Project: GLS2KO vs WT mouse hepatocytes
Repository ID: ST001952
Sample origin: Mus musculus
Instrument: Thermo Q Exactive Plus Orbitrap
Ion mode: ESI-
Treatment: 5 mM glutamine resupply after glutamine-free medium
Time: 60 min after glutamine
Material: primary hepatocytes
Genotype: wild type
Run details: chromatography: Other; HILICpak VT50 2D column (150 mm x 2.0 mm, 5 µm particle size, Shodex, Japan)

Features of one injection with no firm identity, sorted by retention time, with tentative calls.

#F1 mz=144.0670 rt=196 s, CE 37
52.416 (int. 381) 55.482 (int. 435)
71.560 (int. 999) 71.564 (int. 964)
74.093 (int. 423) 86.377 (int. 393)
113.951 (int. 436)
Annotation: The ion is C6H10NO3-. A better scan would help confirm this. Some main peaks are unassigned, so the spectrum may be mixed.

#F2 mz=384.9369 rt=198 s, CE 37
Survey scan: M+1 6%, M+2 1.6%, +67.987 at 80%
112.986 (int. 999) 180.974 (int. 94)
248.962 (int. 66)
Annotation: Probably not a sample metabolite as such: salt cluster ion, C6O6F9Na2-. Estimated probability 0.96.

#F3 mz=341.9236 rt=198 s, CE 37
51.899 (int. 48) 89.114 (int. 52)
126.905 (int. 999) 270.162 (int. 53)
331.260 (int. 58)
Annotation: Reads as inorganic or metal-containing ion. Estimated probability 0.65.

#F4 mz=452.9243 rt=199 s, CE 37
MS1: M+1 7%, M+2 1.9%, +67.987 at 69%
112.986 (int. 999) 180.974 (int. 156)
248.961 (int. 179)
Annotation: Reads as inorganic or metal-containing ion. Estimated probability 0.80.

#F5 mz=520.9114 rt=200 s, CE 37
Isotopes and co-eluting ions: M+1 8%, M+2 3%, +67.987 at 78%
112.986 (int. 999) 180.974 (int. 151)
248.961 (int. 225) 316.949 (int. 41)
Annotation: Reads as inorganic or metal-containing ion. Estimated probability 0.80.

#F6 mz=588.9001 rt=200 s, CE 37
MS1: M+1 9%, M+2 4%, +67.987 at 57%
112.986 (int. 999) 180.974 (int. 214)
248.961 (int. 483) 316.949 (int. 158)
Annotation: Reads as inorganic or metal-containing ion. Estimated probability 0.80.

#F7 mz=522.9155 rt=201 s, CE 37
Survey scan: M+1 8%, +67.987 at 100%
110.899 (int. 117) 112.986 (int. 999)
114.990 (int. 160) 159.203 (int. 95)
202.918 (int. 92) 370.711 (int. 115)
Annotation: Reads as inorganic or metal-containing ion. Estimated probability 0.65.

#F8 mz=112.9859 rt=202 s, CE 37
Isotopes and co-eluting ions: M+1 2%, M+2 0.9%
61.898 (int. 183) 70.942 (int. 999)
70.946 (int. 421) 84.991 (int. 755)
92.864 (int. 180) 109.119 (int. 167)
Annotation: The ion is C2F3O2-. May be an in-source fragment. Some main peaks are unassigned, so the spectrum may be mixed.

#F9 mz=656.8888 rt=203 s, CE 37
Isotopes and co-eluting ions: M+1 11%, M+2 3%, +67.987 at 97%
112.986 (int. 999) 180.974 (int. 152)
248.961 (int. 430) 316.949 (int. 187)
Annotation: Reads as inorganic or metal-containing ion. Estimated probability 0.80.

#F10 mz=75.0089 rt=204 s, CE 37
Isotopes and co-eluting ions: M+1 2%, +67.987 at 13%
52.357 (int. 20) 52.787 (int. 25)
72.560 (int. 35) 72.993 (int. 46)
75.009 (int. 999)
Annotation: The ion is C2H3O3-. A better scan would help confirm this.

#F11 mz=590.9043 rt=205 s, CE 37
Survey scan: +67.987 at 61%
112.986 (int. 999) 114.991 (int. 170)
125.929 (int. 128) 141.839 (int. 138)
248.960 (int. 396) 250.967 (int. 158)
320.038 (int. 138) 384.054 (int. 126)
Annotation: Reads as inorganic or metal-containing ion. Estimated probability 0.80.

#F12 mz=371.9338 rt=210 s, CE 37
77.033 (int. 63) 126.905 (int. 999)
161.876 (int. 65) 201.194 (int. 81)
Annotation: Reads as inorganic or metal-containing ion. Estimated probability 0.65.

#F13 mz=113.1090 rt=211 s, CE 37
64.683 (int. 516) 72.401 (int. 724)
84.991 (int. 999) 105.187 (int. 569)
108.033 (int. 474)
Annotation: Ion formula probably C6H13N2-. A better scan would help confirm this. Some main peaks are unassigned, so the spectrum may be mixed. The spectrum may be mixed.

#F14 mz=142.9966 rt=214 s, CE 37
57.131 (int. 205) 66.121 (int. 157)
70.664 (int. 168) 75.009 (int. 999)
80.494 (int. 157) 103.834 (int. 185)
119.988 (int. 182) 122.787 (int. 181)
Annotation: Ion formula probably C3H4NaO5-. This ion alone may not settle the call. Some main peaks are unassigned, so the spectrum may be mixed.

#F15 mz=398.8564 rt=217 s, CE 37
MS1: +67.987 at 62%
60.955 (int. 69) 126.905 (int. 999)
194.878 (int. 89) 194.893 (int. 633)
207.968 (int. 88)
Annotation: Reads as inorganic or metal-containing ion. Estimated probability 0.65.

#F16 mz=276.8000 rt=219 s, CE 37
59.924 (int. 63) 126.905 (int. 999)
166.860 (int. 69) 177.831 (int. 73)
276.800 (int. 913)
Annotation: Reads as inorganic or metal-containing ion. Estimated probability 0.65.

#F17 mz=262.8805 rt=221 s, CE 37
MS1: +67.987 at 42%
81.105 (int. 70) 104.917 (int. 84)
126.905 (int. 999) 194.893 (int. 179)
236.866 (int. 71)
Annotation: Reads as inorganic or metal-containing ion. Estimated probability 0.65.

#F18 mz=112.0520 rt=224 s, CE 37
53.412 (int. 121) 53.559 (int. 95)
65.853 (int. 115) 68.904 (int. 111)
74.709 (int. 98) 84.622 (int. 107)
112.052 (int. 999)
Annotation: The ion is C4H6N3O-. A better scan would help confirm this. The spectrum may be mixed.

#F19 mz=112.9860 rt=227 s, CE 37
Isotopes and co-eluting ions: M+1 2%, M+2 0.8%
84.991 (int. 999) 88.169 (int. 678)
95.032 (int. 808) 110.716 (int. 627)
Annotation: The ion is C2F3O2-. A better scan would help confirm this. Some main peaks are unassigned, so the spectrum may be mixed.

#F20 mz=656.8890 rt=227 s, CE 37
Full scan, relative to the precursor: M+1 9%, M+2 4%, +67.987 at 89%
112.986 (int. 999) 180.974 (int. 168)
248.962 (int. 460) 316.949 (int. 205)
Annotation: Reads as inorganic or metal-containing ion. Estimated probability 0.80.

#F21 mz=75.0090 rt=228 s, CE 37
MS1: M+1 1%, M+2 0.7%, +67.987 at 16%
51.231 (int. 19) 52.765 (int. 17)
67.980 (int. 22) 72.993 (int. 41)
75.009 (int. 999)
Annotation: Ion formula probably C2H3O3-. May be an in-source fragment.

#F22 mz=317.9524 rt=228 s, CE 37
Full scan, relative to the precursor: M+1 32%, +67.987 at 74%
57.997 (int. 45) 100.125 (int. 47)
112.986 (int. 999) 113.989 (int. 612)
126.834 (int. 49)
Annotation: Reads as inorganic or metal-containing ion. A better scan would help confirm this. Estimated probability 0.78.

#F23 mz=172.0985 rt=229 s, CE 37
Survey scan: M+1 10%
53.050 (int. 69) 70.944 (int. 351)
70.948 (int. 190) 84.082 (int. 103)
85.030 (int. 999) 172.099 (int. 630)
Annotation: Likely formula C8H15NO3 ([M-H]-, ion C8H14NO3-). Estimated probability 0.85.
Peaks:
- 172.099 precursor
- 85.030 C4H5O2- (loss of C4H9NO)
- 84.082 C5H10N- (loss of C3H4O3)

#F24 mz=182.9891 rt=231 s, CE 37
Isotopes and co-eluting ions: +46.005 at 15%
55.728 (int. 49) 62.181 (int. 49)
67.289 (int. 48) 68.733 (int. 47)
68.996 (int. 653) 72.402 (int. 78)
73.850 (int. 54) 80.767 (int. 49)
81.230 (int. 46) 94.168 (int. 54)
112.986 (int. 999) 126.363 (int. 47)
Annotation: The ion is C3HF6O2-. Class: Organooxygen compounds. Estimated probability 0.99.
Peaks:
- 112.986 C2F3O2- (loss of CHF3)
- 68.996 CF3- (loss of C2HF3O2)

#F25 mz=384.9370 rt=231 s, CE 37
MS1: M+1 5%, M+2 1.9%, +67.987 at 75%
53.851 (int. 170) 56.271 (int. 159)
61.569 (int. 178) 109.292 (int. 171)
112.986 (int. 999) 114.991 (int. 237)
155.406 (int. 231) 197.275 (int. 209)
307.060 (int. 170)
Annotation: Reads as inorganic or metal-containing ion. A better scan would help confirm this. Estimated probability 0.78.
